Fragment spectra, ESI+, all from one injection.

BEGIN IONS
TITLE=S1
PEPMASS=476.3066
84.0819 6
86.0960 25
89.0608 20
120.0807 7
129.1056 14
133.0857 30 C6H13O3+
169.1329 6
173.0986 6
177.1111 14 C8H17O4+
196.0091 5 C4H6NO8+
221.1366 5
309.2013 6
351.1177 5
459.2816 62 C20H43O11+
460.2874 16
473.2616 5
474.5583 6
476.3051 100 C20H46NO11+ (precursor)
END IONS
Tentative composition C20H46NO11+. Estimated probability 0.74. RT = 2.1 min

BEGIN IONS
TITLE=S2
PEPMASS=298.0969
116.0723 6
120.0786 4
129.1043 5
130.0470 4
135.1204 3
136.0618 100 C5H6N5+
137.0669 5
145.0333 5
179.0530 4
187.1001 4
229.1559 7
233.0936 5
272.1431 4
283.1740 4
287.1192 3
296.0819 3
296.1245 4
298.0988 37 C11H16N5O3S+ (precursor)
END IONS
Tentatively 5'-methylthioadenosine, CSCC1OC(n2cnc3c(N)ncnc32)C(O)C1O or a related isomer (C11H15N5O3S, [M+H]+). Likely class: 5'-deoxyribonucleosides. Estimated probability 0.56. RT = 1.9 min.
Chance of each structure for C11H15N5O3S [M+H]+: 5'-methylthioadenosine, CSCC1OC(n2cnc3c(N)ncnc32)C(O)C1O, p=0.26; something else, p=0.74

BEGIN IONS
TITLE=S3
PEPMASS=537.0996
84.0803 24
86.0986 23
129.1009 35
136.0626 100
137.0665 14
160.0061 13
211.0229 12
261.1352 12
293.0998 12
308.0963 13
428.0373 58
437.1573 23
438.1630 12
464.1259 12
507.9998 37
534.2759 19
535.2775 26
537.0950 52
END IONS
By mass alone: 84.0803 C5H10N+. RT = 1.8 min

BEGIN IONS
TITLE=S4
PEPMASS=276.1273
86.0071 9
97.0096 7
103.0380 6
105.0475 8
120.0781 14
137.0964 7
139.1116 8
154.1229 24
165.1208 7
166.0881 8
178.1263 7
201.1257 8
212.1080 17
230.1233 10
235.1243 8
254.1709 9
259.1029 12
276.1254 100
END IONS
By mass alone: 154.1229 C9H16NO+, 139.1116 C9H15O+, 137.0964 C9H13O+. RT = 2.1 min

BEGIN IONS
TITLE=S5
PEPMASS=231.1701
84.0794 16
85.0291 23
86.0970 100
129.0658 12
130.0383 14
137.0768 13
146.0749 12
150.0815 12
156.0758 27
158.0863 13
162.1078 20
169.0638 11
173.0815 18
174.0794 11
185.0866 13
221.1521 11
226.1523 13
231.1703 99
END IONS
Tentative composition C11H23N2O3+. RT = 1.8 min

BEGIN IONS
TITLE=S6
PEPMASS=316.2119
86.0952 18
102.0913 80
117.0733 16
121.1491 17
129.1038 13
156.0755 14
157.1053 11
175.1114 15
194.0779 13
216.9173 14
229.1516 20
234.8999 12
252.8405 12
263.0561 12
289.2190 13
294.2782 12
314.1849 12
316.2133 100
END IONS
Tentative composition C16H30NO5+. Some main peaks are unassigned, so the spectrum may be mixed. RT = 2.0 min

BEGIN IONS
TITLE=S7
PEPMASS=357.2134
86.0954 28
111.0324 10 C5H5NO2+•
127.0852 10
129.1009 13
130.0498 11 C5H8NO3+
132.0796 9
136.0631 17 C7H8N2O+•
147.0774 34
171.1153 8
173.9695 8
211.1405 9 C6H19N4O4+
227.0966 8
244.1287 96 C10H18N3O4+
245.1055 10 C14H15NO3+•
245.1401 13 C13H17N4O+
288.1537 8
347.9897 8
357.2142 100 C16H29N4O5+ (precursor)
END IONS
Tentative composition C16H29N4O5+. Estimated probability 0.64. RT = 1.7 min.
Chance of each structure for C16H28N4O5 [M+H]+: Ile-Pro-Gln, CCC(C)C(N)C(=O)N1CCCC1C(=O)NC(CCC(N)=O)C(=O)O, p=0.22; Leu-Pro-Gln, CC(C)CC(N)C(=O)N1CCCC1C(=O)NC(CCC(N)=O)C(=O)O, p=0.10; something else, p=0.68

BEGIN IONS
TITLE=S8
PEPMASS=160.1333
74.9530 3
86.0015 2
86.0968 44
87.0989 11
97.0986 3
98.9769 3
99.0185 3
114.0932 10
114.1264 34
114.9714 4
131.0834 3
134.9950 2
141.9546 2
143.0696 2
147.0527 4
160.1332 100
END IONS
Ion formula C8H18NO2+; adduct and structure open. This scan alone may not settle the call. RT = 2.0 min

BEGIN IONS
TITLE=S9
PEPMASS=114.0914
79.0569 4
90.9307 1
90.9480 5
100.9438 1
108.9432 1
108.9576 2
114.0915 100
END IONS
Tentative composition C6H12NO+. This ion alone may not settle the call. RT = 1.9 min

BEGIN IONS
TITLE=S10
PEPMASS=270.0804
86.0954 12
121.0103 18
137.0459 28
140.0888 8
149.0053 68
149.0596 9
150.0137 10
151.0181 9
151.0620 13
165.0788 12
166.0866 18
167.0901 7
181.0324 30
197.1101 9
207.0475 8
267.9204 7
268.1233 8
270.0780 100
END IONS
By mass alone: 166.0866 C9H12NO2+. RT = 1.9 min

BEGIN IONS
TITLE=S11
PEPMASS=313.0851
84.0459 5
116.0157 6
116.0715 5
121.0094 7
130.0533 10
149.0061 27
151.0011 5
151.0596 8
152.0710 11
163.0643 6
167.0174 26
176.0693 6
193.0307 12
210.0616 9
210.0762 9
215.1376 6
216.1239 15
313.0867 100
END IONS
By mass alone: 152.0710 C8H10NO2+. RT = 1.9 min

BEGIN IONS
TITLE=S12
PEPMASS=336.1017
86.0066 10 C3H4NS+
134.0600 19 C8H8NO+
143.0274 20 C5H7N2OS+
148.0747 36 C9H10NO+
169.0972 14 C8H13N2O2+
174.0812 32
188.0720 14
189.0329 56
190.0328 32 C10H8NOS+
191.0314 10
192.0505 12
193.1393 10
199.0880 12
233.0808 9 C13H13O4+
319.0791 10
334.1367 9
334.1755 24
336.1017 100 C15H18N3O4S+ (precursor)
END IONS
Tentative composition C15H18N3O4S+. Estimated probability 0.57. RT = 2.0 min.
Chance of each structure for C15H17N3O4S [M+H]+: O=C(O)CNC(=O)C1CSC(Cc2c[nH]c3ccc(O)cc23)N1 (in silico), p=0.11; something else, p=0.89

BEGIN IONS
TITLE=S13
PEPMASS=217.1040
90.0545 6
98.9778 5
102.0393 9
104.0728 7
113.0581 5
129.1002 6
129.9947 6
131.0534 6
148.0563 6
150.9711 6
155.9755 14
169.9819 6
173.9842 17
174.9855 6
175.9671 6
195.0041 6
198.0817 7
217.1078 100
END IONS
Not annotated. RT = 1.7 min

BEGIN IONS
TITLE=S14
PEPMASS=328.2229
84.0454 11
86.0948 12
132.0807 7 C9H10N+
136.0808 6
137.0780 8
141.1018 6 C7H13N2O+
169.1315 17
183.1516 15
197.1220 7
201.0772 7
210.0999 7
211.1475 16
215.1396 66 C10H19N2O3+
216.1404 6
229.1546 74 C11H21N2O3+
230.1523 11
312.1284 8
328.2233 100 C16H30N3O4+ (precursor)
END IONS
Likely formula C16H29N3O4 ([M+H]+, ion C16H30N3O4+). Estimated probability 0.81. RT = 2.0 min.
Chance of each structure for C16H29N3O4 [M+H]+: Ile-Pro-Val, CCC(C)C(N)C(=O)N1CCCC1C(=O)NC(C(=O)O)C(C)C, p=0.15; CCC(C)C(NC(=O)C1CCCN1C(=O)C(N)C(C)C)C(=O)O, p=0.14; Diprotin B, CC(C)CC(NC(=O)C1CCCN1C(=O)C(N)C(C)C)C(=O)O, p=0.06; Leu-Pro-Val, CC(C)CC(N)C(=O)N1CCCC1C(=O)NC(C(=O)O)C(C)C, p=0.04; something else, p=0.61

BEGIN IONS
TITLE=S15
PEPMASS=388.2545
84.0805 13
86.0967 14
89.0598 25 C4H9O2+
116.0704 13
120.0784 20
132.1066 9
133.0845 32
173.1357 10
177.1152 10
189.0361 9
333.1691 11
338.6956 36
339.1926 9
370.8688 9
371.2267 100 C16H35O9+
372.2363 14
386.1599 9
386.2467 10
END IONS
[M+NH4]+ of C16H34O9, probably Octaethylene glycol, OCCOCCOCCOCCOCCOCCOCCOCCO. Likely class: Organooxygen compounds. This scan alone may not settle the call. Estimated probability 0.83. RT = 2.0 min.
Chance of each structure for C16H34O9 [M+NH4]+: Octaethylene glycol, OCCOCCOCCOCCOCCOCCOCCOCCO, p=0.83; something else, p=0.17

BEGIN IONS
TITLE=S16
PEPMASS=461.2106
84.0435 15 C4H6NO+
84.0802 38 C5H10N+
85.0833 14
129.1013 59 C6H13N2O+
136.0795 18
157.0942 17 C5H14N2NaO2+
170.0599 15 C11H8NO+
173.0906 23 C5H14N2NaO3+
180.0876 100
194.1033 38
195.1073 16
242.1023 85 C11H16NO5+
252.0755 16
313.1430 92
369.8592 15
442.4885 15
458.2401 26
459.2225 14
END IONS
Likely pantothenic acid, CC(C)(CO)C(O)C(=O)NCCC(=O)O or a close isomer (C9H17NO5, [2M+Na]+). This ion alone may not settle the call. Estimated probability 0.73. RT = 1.7 min

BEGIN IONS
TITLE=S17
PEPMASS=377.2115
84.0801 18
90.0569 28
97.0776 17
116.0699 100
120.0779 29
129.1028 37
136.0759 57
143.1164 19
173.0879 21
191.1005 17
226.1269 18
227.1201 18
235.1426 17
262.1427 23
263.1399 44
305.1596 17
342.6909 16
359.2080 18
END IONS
By mass alone: 136.0759 C8H10NO+, 116.0699 C5H10NO2+, 84.0801 C5H10N+. RT = 1.9 min

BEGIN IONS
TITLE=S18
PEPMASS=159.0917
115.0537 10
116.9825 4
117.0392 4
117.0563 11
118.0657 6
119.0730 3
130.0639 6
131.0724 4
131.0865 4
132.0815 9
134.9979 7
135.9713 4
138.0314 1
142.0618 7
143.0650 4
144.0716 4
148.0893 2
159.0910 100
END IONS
Ion formula C10H11N2+; adduct and structure open. RT = 1.8 min

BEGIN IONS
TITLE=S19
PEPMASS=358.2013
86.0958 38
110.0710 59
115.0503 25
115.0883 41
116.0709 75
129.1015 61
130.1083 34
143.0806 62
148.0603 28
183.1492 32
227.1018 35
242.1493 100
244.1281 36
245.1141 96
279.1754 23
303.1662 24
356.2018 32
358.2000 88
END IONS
Tentative composition C21H28NO4+. Some main peaks are unassigned, so the spectrum may be mixed. RT = 1.8 min

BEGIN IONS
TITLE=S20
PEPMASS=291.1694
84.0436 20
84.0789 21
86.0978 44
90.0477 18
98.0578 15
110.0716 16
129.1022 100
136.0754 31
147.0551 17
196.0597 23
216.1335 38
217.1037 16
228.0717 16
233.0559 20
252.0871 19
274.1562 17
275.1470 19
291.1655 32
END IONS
By mass alone: 136.0754 C8H10NO+, 129.1022 C6H13N2O+. RT = 1.8 min

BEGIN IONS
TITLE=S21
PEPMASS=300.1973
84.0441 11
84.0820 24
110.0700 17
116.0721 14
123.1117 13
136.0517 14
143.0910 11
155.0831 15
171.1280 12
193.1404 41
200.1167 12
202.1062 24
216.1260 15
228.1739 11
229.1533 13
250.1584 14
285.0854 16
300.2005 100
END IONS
By mass alone: 84.0441 C4H6NO+. RT = 2.0 min

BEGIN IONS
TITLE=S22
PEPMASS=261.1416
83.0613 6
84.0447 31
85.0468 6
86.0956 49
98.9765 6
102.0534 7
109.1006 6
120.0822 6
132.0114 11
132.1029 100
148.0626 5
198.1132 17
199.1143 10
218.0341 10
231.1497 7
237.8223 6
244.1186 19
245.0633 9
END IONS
By mass alone: 109.1006 C8H13+. RT = 1.8 min

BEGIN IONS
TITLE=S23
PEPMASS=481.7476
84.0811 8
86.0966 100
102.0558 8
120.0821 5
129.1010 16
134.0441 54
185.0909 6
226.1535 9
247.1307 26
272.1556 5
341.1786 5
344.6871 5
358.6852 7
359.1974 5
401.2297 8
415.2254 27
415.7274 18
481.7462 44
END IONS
By mass alone: 86.0966 C5H12N+, 84.0811 C5H10N+. RT = 2.1 min

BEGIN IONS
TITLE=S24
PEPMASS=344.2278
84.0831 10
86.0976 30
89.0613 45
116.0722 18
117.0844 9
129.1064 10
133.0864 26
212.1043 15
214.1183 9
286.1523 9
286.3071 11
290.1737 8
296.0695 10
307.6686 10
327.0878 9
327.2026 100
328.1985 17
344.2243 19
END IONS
Tentative composition C14H34NO8+. RT = 2.0 min

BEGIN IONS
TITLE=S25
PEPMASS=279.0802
120.0812 20 C8H10N+
130.0510 7
132.0117 95 C4H6NO2S+
133.0101 11 C8H5S+
134.0625 17
146.0283 15
146.0604 14 C9H8NO+
148.0758 100 C9H10NO+
159.0690 15
166.0890 11
173.0304 9
174.0789 20 C10H10N2O+•
190.0336 60
192.0477 19 C10H10NOS+
209.7535 8
235.1074 17 C12H15N2O3+
277.1001 7
279.0793 67 C13H15N2O3S+ (precursor)
END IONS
Tentatively O=C(O)C1CSC(Cc2c[nH]c3ccc(O)cc23)N1 (C13H14N2O3S, [M+H]+). Likely class: Carboxylic acids and derivatives. Estimated probability 0.64. RT = 1.8 min.
Chance of each structure for C13H14N2O3S [M+H]+: O=C(O)C1CSC(Cc2c[nH]c3ccc(O)cc23)N1, p=0.64; something else, p=0.36

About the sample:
Organism: Mus musculus
MS platform: maXis
Data set: CalTech murine model autism study
